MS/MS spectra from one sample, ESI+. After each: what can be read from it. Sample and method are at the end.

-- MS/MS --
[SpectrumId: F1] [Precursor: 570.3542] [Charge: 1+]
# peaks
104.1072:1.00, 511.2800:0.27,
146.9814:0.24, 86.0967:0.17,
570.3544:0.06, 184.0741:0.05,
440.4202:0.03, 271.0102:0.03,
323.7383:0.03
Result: A weak lead: LPC 20:2, C28H54NO7P, [M+Na]+. Estimated probability 0.53. Elutes at 400 s.
Assigned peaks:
  570.3544 = precursor
  511.2800 = C25H45NaO7P+
  146.9814 = C2H5NaO4P+
  104.1072 = C5H14NO+
  86.0967 = C5H12N+

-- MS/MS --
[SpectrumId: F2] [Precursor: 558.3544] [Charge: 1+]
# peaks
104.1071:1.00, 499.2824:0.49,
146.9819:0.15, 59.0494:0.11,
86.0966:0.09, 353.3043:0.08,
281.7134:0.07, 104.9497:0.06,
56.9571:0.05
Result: A weak lead: LPC 19:1, C27H54NO7P, [M+Na]+. Estimated probability 0.94. Elutes at 400 s.
Assigned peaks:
  499.2824 = C24H45NaO7P+
  146.9819 = C2H5NaO4P+
  104.1071 = C5H14NO+
  86.0966 = C5H12N+
  59.0494 = C3H7O+

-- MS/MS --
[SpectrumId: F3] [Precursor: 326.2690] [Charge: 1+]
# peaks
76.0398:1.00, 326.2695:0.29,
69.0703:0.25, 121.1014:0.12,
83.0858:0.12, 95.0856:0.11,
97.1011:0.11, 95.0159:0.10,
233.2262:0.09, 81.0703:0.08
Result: Likely the lipid FA 17:1 amide of glycine (C19H35NO3, [M+H]+). Estimated probability 0.73. Elutes at 402 s.
Assigned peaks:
  326.2695 = precursor
  233.2262 = C17H29+
  121.1014 = C9H13+
  97.1011 = C7H13+
  95.0856 = C7H11+
  83.0858 = C6H11+
  81.0703 = C6H9+
  76.0398 = C2H6NO2+
  69.0703 = C5H9+

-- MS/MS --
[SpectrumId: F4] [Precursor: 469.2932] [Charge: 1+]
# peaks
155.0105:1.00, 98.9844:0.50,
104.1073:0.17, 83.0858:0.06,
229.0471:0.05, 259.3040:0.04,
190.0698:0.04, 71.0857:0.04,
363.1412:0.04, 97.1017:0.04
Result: Likely the lipid LPG O-16:1 (C22H45O8P, [M+H]+). Estimated probability 0.88. Elutes at 402 s.
Assigned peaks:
  229.0471 = C6H14O7P+
  155.0105 = C3H8O5P+
  98.9844 = H4O4P+
  83.0858 = C6H11+
  71.0857 = C5H11+

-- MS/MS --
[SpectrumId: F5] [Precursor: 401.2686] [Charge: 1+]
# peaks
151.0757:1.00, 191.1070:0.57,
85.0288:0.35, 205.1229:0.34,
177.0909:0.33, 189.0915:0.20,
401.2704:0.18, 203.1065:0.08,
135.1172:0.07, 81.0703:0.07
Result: Tentatively 11'-carboxy-gamma-tocotrienol, CC(=CCCC1(C)CCc2cc(O)c(C)c(C)c2O1)CCC=C(C)CCC(=O)O (C25H36O4, [M+H]+). Likely class: Prenol lipids. Estimated probability 0.50. Elutes at 405 s.
Candidates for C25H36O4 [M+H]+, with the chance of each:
  11'-carboxy-gamma-tocotrienol, CC(=CCCC1(C)CCc2cc(O)c(C)c(C)c2O1)CCC=C(C)CCC(=O)O: 0.50
  CCCOC(=O)C(C)=CCCC(C)=CCCC1(C)CCc2cc(O)cc(C)c2O1: 0.08
  none of these: 0.42
Assigned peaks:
  401.2704 = precursor
  205.1229 = C13H17O2+
  203.1065 = C13H15O2+
  191.1070 = C12H15O2+
  189.0915 = C12H13O2+
  177.0909 = C11H13O2+
  151.0757 = C9H11O2+
  135.1172 = C10H15+
  85.0288 = C4H5O2+
  81.0703 = C6H9+

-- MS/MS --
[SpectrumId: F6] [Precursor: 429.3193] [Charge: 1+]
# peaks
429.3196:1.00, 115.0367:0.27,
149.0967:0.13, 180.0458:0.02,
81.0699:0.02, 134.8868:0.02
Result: Likely formula C22H46O6 ([M+Na]+, ion C22H46NaO6+). This scan alone may not settle the call. Estimated probability 0.89. Elutes at 405 s.
Assigned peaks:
  429.3196 = precursor
  149.0967 = C10H13O+
  115.0367 = C3H8NaO3+
  81.0699 = C6H9+

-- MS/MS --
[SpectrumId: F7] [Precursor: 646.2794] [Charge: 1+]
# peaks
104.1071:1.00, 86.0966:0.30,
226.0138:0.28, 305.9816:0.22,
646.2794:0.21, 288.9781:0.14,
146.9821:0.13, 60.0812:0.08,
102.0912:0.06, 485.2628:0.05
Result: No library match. Formula: undetermined. Fragments with one fitting formula: 104.1071 C5H14NO+, 86.0966 C5H12N+, 60.0812 C3H10N+. Elutes at 407 s.

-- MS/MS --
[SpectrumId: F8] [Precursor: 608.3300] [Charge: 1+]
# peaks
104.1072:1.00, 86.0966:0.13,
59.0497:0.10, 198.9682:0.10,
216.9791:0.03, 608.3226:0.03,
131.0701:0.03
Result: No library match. Formula: undetermined. Fragments with one fitting formula: 104.1072 C5H14NO+, 86.0966 C5H12N+, 59.0497 C3H7O+. Elutes at 407 s.

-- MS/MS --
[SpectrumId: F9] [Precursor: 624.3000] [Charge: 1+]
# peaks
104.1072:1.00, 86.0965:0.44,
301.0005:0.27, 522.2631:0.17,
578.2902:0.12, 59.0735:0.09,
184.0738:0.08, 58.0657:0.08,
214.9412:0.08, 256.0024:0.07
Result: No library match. Formula: undetermined. Fragments with one fitting formula: 104.1072 C5H14NO+, 86.0965 C5H12N+, 58.0657 C3H8N+. Elutes at 408 s.

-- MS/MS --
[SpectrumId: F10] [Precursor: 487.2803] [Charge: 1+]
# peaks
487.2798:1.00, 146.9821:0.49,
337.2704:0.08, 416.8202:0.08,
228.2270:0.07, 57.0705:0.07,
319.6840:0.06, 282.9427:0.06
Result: Best ion formula, uncertain: C23H45NaO7P+. Estimated probability 0.78. Elutes at 409 s.
Candidates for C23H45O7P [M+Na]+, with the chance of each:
  C=COP(=O)(O)OCC(CO)OC(=O)CCCCCCCCCCCCCCCCC: 0.11
  none of these: 0.89
Assigned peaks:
  487.2798 = precursor
  337.2704 = C19H38NaO3+
  146.9821 = C2H5NaO4P+
  57.0705 = C4H9+

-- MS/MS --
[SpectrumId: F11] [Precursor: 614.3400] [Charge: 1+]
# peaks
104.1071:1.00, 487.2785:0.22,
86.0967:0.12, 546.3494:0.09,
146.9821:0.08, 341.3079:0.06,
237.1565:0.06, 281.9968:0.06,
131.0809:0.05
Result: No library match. Formula: undetermined. Fragments with one fitting formula: 104.1071 C5H14NO+, 86.0967 C5H12N+. Elutes at 411 s.

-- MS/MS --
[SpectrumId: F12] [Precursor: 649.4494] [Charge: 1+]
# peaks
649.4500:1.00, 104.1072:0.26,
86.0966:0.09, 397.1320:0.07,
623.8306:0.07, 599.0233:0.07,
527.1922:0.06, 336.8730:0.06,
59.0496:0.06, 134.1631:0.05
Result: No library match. Formula: undetermined. Fragments with one fitting formula: 104.1072 C5H14NO+, 86.0966 C5H12N+, 59.0496 C3H7O+. Elutes at 412 s.

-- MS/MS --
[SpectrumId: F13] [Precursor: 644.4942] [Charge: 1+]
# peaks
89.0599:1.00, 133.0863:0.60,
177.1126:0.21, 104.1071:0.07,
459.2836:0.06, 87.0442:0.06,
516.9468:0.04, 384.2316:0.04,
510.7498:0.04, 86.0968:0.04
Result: Likely formula C32H66O11 ([M+NH4]+, ion C32H70NO11+). Likely class: Organooxygen compounds. Estimated probability 0.88. Elutes at 412 s.
Candidates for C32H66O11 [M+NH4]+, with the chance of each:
  CCCCCCCCCCCCOCCOCCOCCOCCOCCOCCOCCOCCOCCOCCO: 0.37
  CC(C)CC(C)CC(CC(C)C)OCCOCCOCCOCCOCCOCCOCCOCCOCCOCCO: 0.06
  CCCCCCCCCCC(C)OCCOCCOCCOCCOCCOCCOCCOCCOCCOCCO (in silico): 0.04
  none of these: 0.53
Assigned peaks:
  177.1126 = C8H17O4+
  133.0863 = C6H13O3+
  89.0599 = C4H9O2+
  87.0442 = C4H7O2+

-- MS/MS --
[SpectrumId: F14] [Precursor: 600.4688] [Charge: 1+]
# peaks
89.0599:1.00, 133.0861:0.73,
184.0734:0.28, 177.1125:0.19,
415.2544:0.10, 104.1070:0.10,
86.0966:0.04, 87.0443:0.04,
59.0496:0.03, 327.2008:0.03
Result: [M+NH4]+ of C30H62O10; probably Polidocanol, CCCCCCCCCCCCOCCOCCOCCOCCOCCOCCOCCOCCOCCO or a near isomer. Estimated probability 0.85. Elutes at 412 s.
Candidates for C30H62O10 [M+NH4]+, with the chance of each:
  Polidocanol, CCCCCCCCCCCCOCCOCCOCCOCCOCCOCCOCCOCCOCCO: 0.85
  none of these: 0.15
Assigned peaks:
  415.2544 = C18H39O10+
  184.0734 = C9H12O4+•
  177.1125 = C8H17O4+
  133.0861 = C6H13O3+
  89.0599 = C4H9O2+

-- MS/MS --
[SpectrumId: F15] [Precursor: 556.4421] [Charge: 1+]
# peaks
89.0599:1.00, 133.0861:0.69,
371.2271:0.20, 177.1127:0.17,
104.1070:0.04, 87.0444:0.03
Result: [M+NH4]+ of C28H58O9; probably Octaethylene glycol monododecyl ether, CCCCCCCCCCCCOCCOCCOCCOCCOCCOCCOCCOCCO or a near isomer. Estimated probability 0.74. Elutes at 413 s.
Candidates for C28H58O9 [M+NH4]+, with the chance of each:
  Octaethylene glycol monododecyl ether, CCCCCCCCCCCCOCCOCCOCCOCCOCCOCCOCCOCCO: 0.74
  none of these: 0.26
Assigned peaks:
  371.2271 = C16H35O9+
  177.1127 = C8H17O4+
  133.0861 = C6H13O3+
  89.0599 = C4H9O2+

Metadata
Species: Mus musculus
Instrument: Q Exactive
Method: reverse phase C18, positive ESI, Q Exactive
Extract: methanol-water (1:1)
Dataset: ABX 3D Mouse Plates 1-16
